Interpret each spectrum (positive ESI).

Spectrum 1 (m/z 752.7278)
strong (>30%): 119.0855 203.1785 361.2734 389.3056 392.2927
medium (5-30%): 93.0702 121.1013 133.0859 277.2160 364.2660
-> Tentative composition C51H94NO2+. A better scan would help confirm this. Retention time: 4509 s.

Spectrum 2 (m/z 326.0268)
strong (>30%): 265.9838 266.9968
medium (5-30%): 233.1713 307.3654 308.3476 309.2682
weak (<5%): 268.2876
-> Reads as inorganic or metal-containing ion. A better scan would help confirm this. Retention time: 4513 s.

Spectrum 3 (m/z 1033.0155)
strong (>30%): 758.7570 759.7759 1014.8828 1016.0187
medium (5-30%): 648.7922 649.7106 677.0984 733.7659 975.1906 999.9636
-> Tentative composition C67H132NO5+. What was isolated is the M+2 isotope of that ion. Retention time: 4517 s.

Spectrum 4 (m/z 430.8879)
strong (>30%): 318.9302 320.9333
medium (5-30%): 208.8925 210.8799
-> Reads as inorganic or metal-containing ion. A better scan would help confirm this. Retention time: 4518 s.

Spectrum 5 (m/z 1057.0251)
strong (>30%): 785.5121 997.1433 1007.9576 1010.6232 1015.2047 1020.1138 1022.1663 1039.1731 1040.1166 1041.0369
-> Tentative composition C69H134NO5+. Some main peaks are unassigned, so the spectrum may be mixed. Retention time: 4514 s.

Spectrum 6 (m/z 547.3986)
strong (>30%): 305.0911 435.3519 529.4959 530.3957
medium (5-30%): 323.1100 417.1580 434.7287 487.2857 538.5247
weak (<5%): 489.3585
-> Ion formula C33H55O6+; adduct and structure open. A better scan would help confirm this. Some main peaks are unassigned, so the spectrum may be mixed. Retention time: 4520 s.

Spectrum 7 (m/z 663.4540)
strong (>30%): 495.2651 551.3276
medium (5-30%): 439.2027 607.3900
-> Likely Tris(2,4-di-tert-butylphenyl)phosphate, CC(C)(C)c1ccc(OP(=O)(Oc2ccc(C(C)(C)C)cc2C(C)(C)C)Oc2ccc(C(C)(C)C)cc2C(C)(C)C)c(C(C)(C)C)c1 (C42H63O4P, [M+H]+). Retention time: 4501 s.
Assigned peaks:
- 607.3900 C38H56O4P+ (loss of C4H8)
- 551.3276 C34H48O4P+
- 495.2651 C30H40O4P+
- 439.2027 C26H32O4P+
Structure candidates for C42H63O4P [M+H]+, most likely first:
- Tris(2,4-di-tert-butylphenyl)phosphate, CC(C)(C)c1ccc(OP(=O)(Oc2ccc(C(C)(C)C)cc2C(C)(C)C)Oc2ccc(C(C)(C)C)cc2C(C)(C)C)c(C(C)(C)C)c1 (0.80)
- tris(3,5-ditert-butylphenyl) phosphate, CC(C)(C)c1cc(OP(=O)(Oc2cc(C(C)(C)C)cc(C(C)(C)C)c2)Oc2cc(C(C)(C)C)cc(C(C)(C)C)c2)cc(C(C)(C)C)c1 (0.04)
- other (0.16)

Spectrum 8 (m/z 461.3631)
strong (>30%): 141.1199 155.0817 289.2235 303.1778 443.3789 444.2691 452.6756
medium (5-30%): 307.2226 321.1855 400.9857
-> Low-mass fragments fit 155.0817 C7H11N2O2+. Retention time: 4527 s.

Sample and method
Species: Homo sapiens
Acquired on: LTQ Orbitrap Velos
Extract: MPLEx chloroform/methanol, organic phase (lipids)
Method: lipidomics LC-MS/MS, positive mode, C18 column, LTQ Orbitrap Velos
Treatment: mock infection
Time: 36 h
Material: cultured lung cells, lipid extract
Strain: Calu-3
Title: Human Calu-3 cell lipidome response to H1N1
